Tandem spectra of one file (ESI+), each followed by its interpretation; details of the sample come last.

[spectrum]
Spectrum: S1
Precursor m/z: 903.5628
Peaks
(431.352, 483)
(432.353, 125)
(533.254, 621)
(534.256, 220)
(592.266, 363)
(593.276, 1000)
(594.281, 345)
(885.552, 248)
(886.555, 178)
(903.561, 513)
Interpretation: Ion formula probably C55H75N4O7+. (p = 0.63). Retention 9.2 min.
Peaks:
  903.561 C55H75N4O7+ precursor
  885.552 C55H73N4O6+ (H2O lost)
  593.276 C35H37N4O5+
  592.266 C37H38NO6+
  431.352 C28H47O3+

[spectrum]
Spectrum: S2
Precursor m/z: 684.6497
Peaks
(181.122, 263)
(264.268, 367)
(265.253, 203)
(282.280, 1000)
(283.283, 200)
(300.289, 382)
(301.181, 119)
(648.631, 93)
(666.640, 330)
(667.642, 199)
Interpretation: Tentatively the lipid Cer 42:0;O4 (C42H85NO5, [M+H]+). (p = 0.52). Retention 9.2 min.
Peaks:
  666.640 C42H84NO4+ (H2O lost)
  648.631 C42H82NO3+ (2 H2O lost)
  300.289 C18H38NO2+
  282.280 C18H36NO+
  265.253 C18H33O+
  264.268 C18H34N+
  181.122 C11H17O2+

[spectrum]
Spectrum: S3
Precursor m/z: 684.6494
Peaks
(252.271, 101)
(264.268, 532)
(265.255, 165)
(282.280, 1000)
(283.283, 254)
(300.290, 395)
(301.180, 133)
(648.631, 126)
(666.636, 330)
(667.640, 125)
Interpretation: Tentatively the lipid Cer 42:0;O4 (C42H85NO5, [M+H]+). A better scan would help confirm this. (p = 0.69). Retention 9.3 min.
Peaks:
  666.636 C42H84NO4+ (H2O lost)
  648.631 C42H82NO3+ (2 H2O lost)
  300.290 C18H38NO2+
  282.280 C18H36NO+
  264.268 C18H34N+

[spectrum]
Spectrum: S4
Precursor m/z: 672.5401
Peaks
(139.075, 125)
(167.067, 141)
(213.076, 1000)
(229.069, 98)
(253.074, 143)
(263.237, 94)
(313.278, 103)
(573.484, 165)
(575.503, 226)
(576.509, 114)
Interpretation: Ion formula probably C38H74NO8+. A better scan would help confirm this. (p = 0.70). Retention 9.3 min.
Peaks:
  576.509 C37H68O4+•
  575.503 C37H67O4+ (CH7NO4 lost)
  263.237 C18H31O+
  213.076 C10H13O5+
  139.075 C8H11O2+

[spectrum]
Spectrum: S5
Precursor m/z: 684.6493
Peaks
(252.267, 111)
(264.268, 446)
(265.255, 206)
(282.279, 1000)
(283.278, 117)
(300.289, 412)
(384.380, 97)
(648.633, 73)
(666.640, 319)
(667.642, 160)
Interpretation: Tentatively the lipid Cer 42:0;O4 (C42H85NO5, [M+H]+). (p = 0.53). Retention 9.3 min.
Peaks:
  666.640 C42H84NO4+ (H2O lost)
  300.289 C18H38NO2+
  282.279 C18H36NO+
  264.268 C18H34N+

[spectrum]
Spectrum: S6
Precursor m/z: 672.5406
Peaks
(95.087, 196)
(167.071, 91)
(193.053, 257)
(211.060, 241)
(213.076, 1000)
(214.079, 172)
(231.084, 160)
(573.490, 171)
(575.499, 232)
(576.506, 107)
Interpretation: Ion formula probably C38H74NO8+. (p = 0.59). Retention 9.3 min.
Peaks:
  573.490 C37H65O4+ (CH9NO4 lost)
  213.076 C10H13O5+
  211.060 C10H11O5+
  167.071 C9H11O3+

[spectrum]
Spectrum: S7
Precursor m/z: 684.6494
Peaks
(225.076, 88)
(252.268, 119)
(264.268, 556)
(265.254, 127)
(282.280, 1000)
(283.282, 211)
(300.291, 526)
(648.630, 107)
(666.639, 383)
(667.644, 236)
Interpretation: Tentatively the lipid Cer 42:0;O4 (C42H85NO5, [M+H]+). (p = 0.52). Retention 9.4 min.
Peaks:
  666.639 C42H84NO4+ (H2O lost)
  648.630 C42H82NO3+ (2 H2O lost)
  300.291 C18H38NO2+
  282.280 C18H36NO+
  264.268 C18H34N+
  252.268 C17H34N+

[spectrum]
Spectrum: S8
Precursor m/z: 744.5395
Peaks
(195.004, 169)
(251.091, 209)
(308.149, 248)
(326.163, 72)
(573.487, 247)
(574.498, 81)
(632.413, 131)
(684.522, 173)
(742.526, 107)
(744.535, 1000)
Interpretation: Losses from the precursor: C2H4O2 to 684.522. Formula: undetermined. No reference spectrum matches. Retention 9.4 min.

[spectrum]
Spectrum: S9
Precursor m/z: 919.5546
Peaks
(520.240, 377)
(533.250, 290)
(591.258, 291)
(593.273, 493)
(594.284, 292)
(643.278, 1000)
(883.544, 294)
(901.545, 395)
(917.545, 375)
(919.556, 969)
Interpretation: Ion C55H75N4O8+, likely [M+H]+ of C55H74N4O8; structure open. A better scan would help confirm this. (p = 0.72). Retention 9.4 min.
Peaks:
  919.556 C55H75N4O8+ precursor
  901.545 C55H73N4O7+ (H2O lost)
  643.278 C35H39N4O8+
  533.250 C30H35N3O6+•

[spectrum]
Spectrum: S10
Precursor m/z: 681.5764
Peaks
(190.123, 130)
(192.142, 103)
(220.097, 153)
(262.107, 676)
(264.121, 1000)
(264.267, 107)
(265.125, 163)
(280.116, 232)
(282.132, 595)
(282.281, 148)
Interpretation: Formula: undetermined. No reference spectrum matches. Retention 9.5 min.

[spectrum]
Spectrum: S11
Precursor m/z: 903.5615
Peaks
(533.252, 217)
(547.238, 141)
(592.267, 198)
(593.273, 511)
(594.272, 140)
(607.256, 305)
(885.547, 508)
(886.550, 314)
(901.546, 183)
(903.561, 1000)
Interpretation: Ion formula probably C55H75N4O7+. A better scan would help confirm this. Retention 9.5 min.

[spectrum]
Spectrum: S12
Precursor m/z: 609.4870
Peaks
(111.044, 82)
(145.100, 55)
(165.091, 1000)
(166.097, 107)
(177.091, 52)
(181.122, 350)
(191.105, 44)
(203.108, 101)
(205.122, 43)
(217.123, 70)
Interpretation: Ion formula probably C40H65O4+. (p = 0.69). Retention 9.6 min.
Peaks:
  217.123 C14H17O2+
  205.122 C13H17O2+
  181.122 C11H17O2+
  177.091 C11H13O2+
  165.091 C10H13O2+
  145.100 C11H13+
  111.044 C6H7O2+

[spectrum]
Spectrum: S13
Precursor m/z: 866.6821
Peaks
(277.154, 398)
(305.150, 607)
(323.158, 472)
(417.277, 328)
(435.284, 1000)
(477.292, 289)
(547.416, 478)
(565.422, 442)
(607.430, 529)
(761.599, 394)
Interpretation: Formula: undetermined. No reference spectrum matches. Retention 9.6 min.

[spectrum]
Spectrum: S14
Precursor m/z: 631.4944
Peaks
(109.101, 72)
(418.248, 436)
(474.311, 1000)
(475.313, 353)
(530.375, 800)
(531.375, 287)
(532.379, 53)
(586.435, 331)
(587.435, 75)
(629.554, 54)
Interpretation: Losses from the precursor: C2H7N to 586.435. Low-mass fragments fit 109.101 C8H13+. Formula: undetermined. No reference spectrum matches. Retention 9.7 min.

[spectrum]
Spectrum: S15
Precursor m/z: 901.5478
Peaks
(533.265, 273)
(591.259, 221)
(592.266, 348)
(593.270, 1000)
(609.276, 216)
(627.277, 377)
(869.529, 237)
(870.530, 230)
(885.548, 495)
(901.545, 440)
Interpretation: Ion formula probably C55H73N4O7+. Likely class: Tetrapyrroles and derivatives. (p = 0.59). Retention 9.7 min.
Peaks:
  901.545 C55H73N4O7+ precursor
  870.530 C54H70N4O6+•
  627.277 C41H39O6+
  592.266 C35H36N4O5+•
  591.259 C35H35N4O5+
  533.265 C31H37N2O6+

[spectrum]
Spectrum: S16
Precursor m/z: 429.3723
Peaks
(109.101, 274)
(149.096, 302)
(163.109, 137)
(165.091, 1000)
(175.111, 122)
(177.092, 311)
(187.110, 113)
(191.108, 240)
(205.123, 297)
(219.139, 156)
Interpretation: The ion is C29H49O2+. A better scan would help confirm this. (p = 0.95). Retention 9.9 min.
Peaks:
  219.139 C14H19O2+
  205.123 C13H17O2+
  177.092 C11H13O2+
  175.111 C12H15O+
  165.091 C10H13O2+
  149.096 C10H13O+
  109.101 C8H13+

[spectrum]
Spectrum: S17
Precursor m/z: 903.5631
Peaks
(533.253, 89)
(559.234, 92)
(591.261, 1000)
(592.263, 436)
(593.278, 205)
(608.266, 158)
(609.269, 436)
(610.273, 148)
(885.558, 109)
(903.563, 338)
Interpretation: Ion C55H75N4O7+, likely [M+H]+ of C55H74N4O7; structure open. (p = 0.88). Retention 9.9 min.
Peaks:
  903.563 C55H75N4O7+ precursor
  609.269 C35H37N4O6+
  608.266 C37H38NO7+
  593.278 C35H37N4O5+
  591.261 C35H35N4O5+
  559.234 C34H31N4O4+

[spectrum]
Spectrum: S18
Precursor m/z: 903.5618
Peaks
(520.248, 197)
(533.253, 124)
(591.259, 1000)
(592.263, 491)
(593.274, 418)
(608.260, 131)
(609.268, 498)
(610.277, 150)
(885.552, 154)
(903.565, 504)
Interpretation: Ion C55H75N4O7+, likely [M+H]+ of C55H74N4O7; structure open. (p = 0.87). Retention 9.9 min.
Peaks:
  903.565 C55H75N4O7+ precursor
  885.552 C55H73N4O6+ (H2O lost)
  610.277 C37H40NO7+
  609.268 C35H37N4O6+
  608.260 C35H36N4O6+•
  593.274 C35H37N4O5+
  591.259 C35H35N4O5+
  520.248 C34H34NO4+

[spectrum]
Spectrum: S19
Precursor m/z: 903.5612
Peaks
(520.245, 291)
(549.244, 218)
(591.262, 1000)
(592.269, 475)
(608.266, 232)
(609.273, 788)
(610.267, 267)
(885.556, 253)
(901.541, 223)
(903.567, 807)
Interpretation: Ion C55H75N4O7+, likely [M+H]+ of C55H74N4O7; structure open. (p = 0.82). Retention 10.0 min.
Peaks:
  903.567 C55H75N4O7+ precursor
  885.556 C55H73N4O6+ (H2O lost)
  610.267 C36H38N2O7+•
  609.273 C35H37N4O6+
  608.266 C37H38NO7+
  592.269 C37H38NO6+
  591.262 C35H35N4O5+
  549.244 C30H35N3O7+•
  520.245 C29H34N3O6+

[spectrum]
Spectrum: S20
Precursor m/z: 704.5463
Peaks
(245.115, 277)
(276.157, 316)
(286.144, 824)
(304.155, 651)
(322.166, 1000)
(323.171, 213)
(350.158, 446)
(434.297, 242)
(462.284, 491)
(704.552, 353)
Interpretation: Formula: undetermined. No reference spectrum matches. Retention 10.1 min.

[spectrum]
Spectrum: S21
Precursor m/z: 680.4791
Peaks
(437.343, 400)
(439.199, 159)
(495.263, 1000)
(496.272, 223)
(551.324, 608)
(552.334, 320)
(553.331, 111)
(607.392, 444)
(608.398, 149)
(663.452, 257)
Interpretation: Ion formula probably C42H67NO4P+. Retention 10.3 min.

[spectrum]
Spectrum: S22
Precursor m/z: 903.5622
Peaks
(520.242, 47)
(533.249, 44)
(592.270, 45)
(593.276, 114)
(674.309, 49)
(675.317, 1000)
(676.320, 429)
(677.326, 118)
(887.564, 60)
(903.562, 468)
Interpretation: Ion formula probably C55H75N4O7+. A better scan would help confirm this. (p = 0.79). Retention 10.3 min.
Peaks:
  903.562 C55H75N4O7+ precursor
  675.317 C40H43N4O6+
  674.309 C42H44NO7+
  593.276 C35H37N4O5+
  592.270 C37H38NO6+
  520.242 C29H34N3O6+

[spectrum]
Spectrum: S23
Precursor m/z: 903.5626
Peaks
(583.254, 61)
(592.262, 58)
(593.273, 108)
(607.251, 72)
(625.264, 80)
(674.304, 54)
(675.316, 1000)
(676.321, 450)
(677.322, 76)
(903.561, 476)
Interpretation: Ion formula probably C55H75N4O7+. A better scan would help confirm this. (p = 0.79). Retention 10.3 min.
Peaks:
  903.561 C55H75N4O7+ precursor
  675.316 C40H43N4O6+
  625.264 C35H37N4O7+
  593.273 C35H37N4O5+
  583.254 C33H35N4O6+

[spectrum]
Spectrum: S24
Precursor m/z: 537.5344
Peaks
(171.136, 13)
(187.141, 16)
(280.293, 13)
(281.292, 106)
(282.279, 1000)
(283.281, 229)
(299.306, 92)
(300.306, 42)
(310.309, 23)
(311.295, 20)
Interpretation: Tentatively N-[2-(hexadecanoylamino)ethyl]hexadecanamide, CCCCCCCCCCCCCCCC(=O)NCCNC(=O)CCCCCCCCCCCCCCC or a related isomer (C34H68N2O2, [M+H]+). A better scan would help confirm this. (p = 0.68). Retention 10.4 min.
Peaks:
  299.306 C18H39N2O+
  282.279 C18H36NO+
Structure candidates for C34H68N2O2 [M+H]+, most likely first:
  N-[2-(hexadecanoylamino)ethyl]hexadecanamide, CCCCCCCCCCCCCCCC(=O)NCCNC(=O)CCCCCCCCCCCCCCC (0.68)
  2-hexyl-N-[2-(2-hexyldecanoylamino)ethyl]decanamide, CCCCCCCCC(CCCCCC)C(=O)NCCNC(=O)C(CCCCCC)CCCCCCCC (0.04)
  other (0.28)

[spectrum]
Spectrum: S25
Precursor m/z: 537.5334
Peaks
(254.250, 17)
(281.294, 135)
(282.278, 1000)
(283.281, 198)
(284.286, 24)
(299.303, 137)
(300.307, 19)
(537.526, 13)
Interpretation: Tentatively N-[2-(hexadecanoylamino)ethyl]hexadecanamide, CCCCCCCCCCCCCCCC(=O)NCCNC(=O)CCCCCCCCCCCCCCC or a related isomer (C34H68N2O2, [M+H]+). Likely class: Fatty Acyls. (p = 0.68). Retention 10.4 min.
Peaks:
  282.278 C18H36NO+
  281.294 C18H37N2+
Structure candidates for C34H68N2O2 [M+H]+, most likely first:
  N-[2-(hexadecanoylamino)ethyl]hexadecanamide, CCCCCCCCCCCCCCCC(=O)NCCNC(=O)CCCCCCCCCCCCCCC (0.68)
  other (0.32)

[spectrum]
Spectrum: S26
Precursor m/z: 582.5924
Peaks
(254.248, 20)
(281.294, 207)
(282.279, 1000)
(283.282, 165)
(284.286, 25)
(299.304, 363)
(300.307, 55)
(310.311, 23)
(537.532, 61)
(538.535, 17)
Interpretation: Likely N-[2-(hexadecanoylamino)ethyl]octadecanamide, CCCCCCCCCCCCCCCCCC(=O)NCCNC(=O)CCCCCCCCCCCCCCC or a close isomer (C36H72N2O2, [M+NH4]+). (p = 0.71). Retention 10.4 min.
Peaks:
  537.532 C34H69N2O2+ (C2H7N lost)
  282.279 C18H36NO+
  281.294 C18H37N2+
Structure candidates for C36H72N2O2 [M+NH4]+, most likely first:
  N-[2-(hexadecanoylamino)ethyl]octadecanamide, CCCCCCCCCCCCCCCCCC(=O)NCCNC(=O)CCCCCCCCCCCCCCC (0.71)
  other (0.29)

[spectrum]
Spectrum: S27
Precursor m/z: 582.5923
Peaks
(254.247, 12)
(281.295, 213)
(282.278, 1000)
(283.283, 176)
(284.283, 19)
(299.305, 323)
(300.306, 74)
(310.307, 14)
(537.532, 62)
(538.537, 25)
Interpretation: Likely N-[2-(hexadecanoylamino)ethyl]octadecanamide, CCCCCCCCCCCCCCCCCC(=O)NCCNC(=O)CCCCCCCCCCCCCCC or a close isomer (C36H72N2O2, [M+NH4]+). (p = 0.71). Retention 10.4 min.
Peaks:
  299.305 C18H39N2O+
  282.278 C18H36NO+
  281.295 C18H37N2+
Structure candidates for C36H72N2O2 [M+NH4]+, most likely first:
  N-[2-(hexadecanoylamino)ethyl]octadecanamide, CCCCCCCCCCCCCCCCCC(=O)NCCNC(=O)CCCCCCCCCCCCCCC (0.71)
  other (0.29)

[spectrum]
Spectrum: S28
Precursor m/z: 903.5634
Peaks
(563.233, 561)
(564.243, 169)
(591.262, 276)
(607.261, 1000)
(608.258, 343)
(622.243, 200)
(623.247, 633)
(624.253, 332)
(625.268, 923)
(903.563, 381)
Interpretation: Ion C55H75N4O7+, likely [M+H]+ of C55H74N4O7; structure open. Likely class: Tetrapyrroles and derivatives. (p = 0.79). Retention 10.4 min.
Peaks:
  903.563 C55H75N4O7+ precursor
  625.268 C35H37N4O7+
  623.247 C35H35N4O7+
  622.243 C35H34N4O7+•
  591.262 C35H35N4O5+
  563.233 C35H33NO6+•
Structure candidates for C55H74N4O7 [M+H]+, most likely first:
  CCC1=C(C)C2=NC1=CC1=C(C)C3=C(O)C(O)(C(=O)OC)C(=C4NC(=CC5=NC(=C2)C(C(C)=O)=C5C)C(C)C4CCC(=O)OCC=C(C)CCCC(C)CCCC(C)CCCC(C)C)C3=N1 (0.07)
  C=Cc1c(C)c2cc3nc(c4c5nc(cc6[nH]c(cc1[nH]2)c(C)c6CC)C(C)=C5C(=O)OC4(O)C(=O)OC)C(CCC(=O)OCC=C(C)CCCC(C)CCCC(C)CCCC(C)C)C3C (0.06)
  other (0.87)

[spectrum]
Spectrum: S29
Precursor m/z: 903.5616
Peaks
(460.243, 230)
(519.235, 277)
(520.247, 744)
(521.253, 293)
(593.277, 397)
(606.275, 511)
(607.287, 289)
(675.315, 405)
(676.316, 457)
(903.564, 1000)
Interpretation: Ion C55H75N4O7+, likely [M+H]+ of C55H74N4O7; structure open. (p = 0.74). Retention 10.5 min.
Peaks:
  903.564 C55H75N4O7+ precursor
  676.316 C41H44N2O7+•
  675.315 C40H43N4O6+
  606.275 C37H38N2O6+•
  593.277 C35H37N4O5+
  520.247 C34H34NO4+
  519.235 C29H33N3O6+•
  460.243 C24H34N3O6+

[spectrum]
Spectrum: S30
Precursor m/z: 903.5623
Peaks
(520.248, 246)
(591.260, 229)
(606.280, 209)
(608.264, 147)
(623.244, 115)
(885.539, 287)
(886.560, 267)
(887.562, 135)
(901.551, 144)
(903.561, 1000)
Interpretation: Ion C55H75N4O7+, likely [M+H]+ of C55H74N4O7; structure open. A better scan would help confirm this. (p = 0.77). Retention 10.5 min.
Peaks:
  903.561 C55H75N4O7+ precursor
  886.560 C55H74N4O6+•
  608.264 C37H38NO7+
  591.260 C35H35N4O5+
  520.248 C34H34NO4+

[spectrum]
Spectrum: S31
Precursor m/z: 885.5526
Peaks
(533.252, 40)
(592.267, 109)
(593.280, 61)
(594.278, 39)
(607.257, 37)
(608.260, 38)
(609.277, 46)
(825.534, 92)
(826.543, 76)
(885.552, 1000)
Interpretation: Ion formula probably C55H73N4O6+. A better scan would help confirm this. (p = 0.77). Retention 10.8 min.
Peaks:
  885.552 C55H73N4O6+ precursor
  825.534 C53H69N4O4+ (C2H4O2 lost)
  607.257 C35H35N4O6+
  594.278 C41H38O4+•
  592.267 C37H38NO6+
  533.252 C30H35N3O6+•
Structure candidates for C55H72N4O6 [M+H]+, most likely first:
  C=CC1=C(C)C2=NC1=CC1=NC(=C(CC)C1=CO)C=C1N=C3C(=C1C)C(=O)C(C(=O)OC)C3=C1NC(=C2)C(C)C1CCC(=O)OCC=C(C)CCCC(C)CCCC(C)CCCC(C)C (0.08)
  C=CC1=C(C)C2=NC1=CC1=NC(=C(CC)C1=CO)C=c1[nH]c3c(c1C)C(=O)C(C(=O)OC)C=3C1=NC(=C2)C(C)C1CCC(=O)OCC=C(C)CCCC(C)CCCC(C)CCCC(C)C (0.07)
  CCC1c2cc3[nH]c4c(c3C)C(=O)C(C(=O)OC)=c4c3nc(cc4[nH]c(cc(n2)C1C)c(=C(C)O)c4C)C(C)C3CCC(=O)OCC=C(C)CCCC(C)CCC=C(C)CCC=C(C)C (0.06)
  CCC1c2cc3[nH]c4c(c5nc(cc6[nH]c(cc(n2)C1C)c(C(C)=O)c6C)C(C)C5CCC(=O)OCC=C(C)CCCC(C)CCC=C(C)CCC=C(C)C)C(C(=O)OC)=C(O)c4c3C (0.06)
  other (0.73)

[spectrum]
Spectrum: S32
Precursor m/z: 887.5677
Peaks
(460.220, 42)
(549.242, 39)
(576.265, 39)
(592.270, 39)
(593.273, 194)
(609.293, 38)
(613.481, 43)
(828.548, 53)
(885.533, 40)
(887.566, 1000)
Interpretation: Ion formula probably C55H75N4O6+. Retention 10.9 min.

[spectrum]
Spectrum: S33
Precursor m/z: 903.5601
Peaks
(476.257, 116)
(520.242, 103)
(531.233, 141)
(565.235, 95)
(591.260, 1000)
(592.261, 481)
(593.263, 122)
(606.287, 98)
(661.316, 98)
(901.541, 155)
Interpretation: Ion C55H75N4O7+, likely [M+H]+ of C55H74N4O7; structure open. A better scan would help confirm this. (p = 0.77). Retention 10.9 min.
Peaks:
  661.316 C42H45O7+
  606.287 C38H40NO6+
  591.260 C35H35N4O5+
  565.235 C34H33N2O6+
  520.242 C29H34N3O6+
  476.257 C33H34NO2+

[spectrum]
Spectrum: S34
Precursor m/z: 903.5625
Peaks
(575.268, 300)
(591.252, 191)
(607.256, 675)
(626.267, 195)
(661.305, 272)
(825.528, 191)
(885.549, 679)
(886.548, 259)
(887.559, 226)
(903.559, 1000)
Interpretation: Ion C55H75N4O7+, likely [M+H]+ of C55H74N4O7; structure open. Likely class: Tetrapyrroles and derivatives. (p = 0.76). Retention 11.1 min.
Peaks:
  903.559 C55H75N4O7+ precursor
  885.549 C55H73N4O6+ (H2O lost)
  661.305 C39H41N4O6+
  607.256 C35H35N4O6+
  591.252 C36H35N2O6+
  575.268 C35H35N4O4+
Structure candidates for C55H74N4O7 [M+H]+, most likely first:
  C=Cc1c(C)c2cc3nc(c4c5nc(cc6[nH]c(cc1[nH]2)c(C)c6CC)C(C)=C5C(=O)OC4(O)C(=O)OC)C(CCC(=O)OCC=C(C)CCCC(C)CCCC(C)CCCC(C)C)C3C (0.14)
  C=Cc1c(C)c2cc3nc(c4c5nc(cc6[nH]c(cc1[nH]2)c(C)c6CC)C(C)=C5C1(O)OOC41C(=O)OC)C(CCC(=O)OCC=C(C)CCCC(C)CCCC(C)CCCC(C)C)C3C (0.04)
  other (0.82)

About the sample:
Organism or sample type: Atta texana
MS platform: maXis
Study design: A laboratory Atta texana fungus garden fed maple leaves was deconstructed into maple leaves, four fungus garden layers (A to D, top to bottom) and three trash locations (top, middle, bottom). Extracts were profiled by LC-MS/MS to map how molecules change as plant material passes through the garden.
Sample: extract: dichloromethane-methanol (2:1); material: fungus garden; setting: fungus garden layer A; method: C18 reversed phase LC, maXis Q-TOF, ESI positive
Study: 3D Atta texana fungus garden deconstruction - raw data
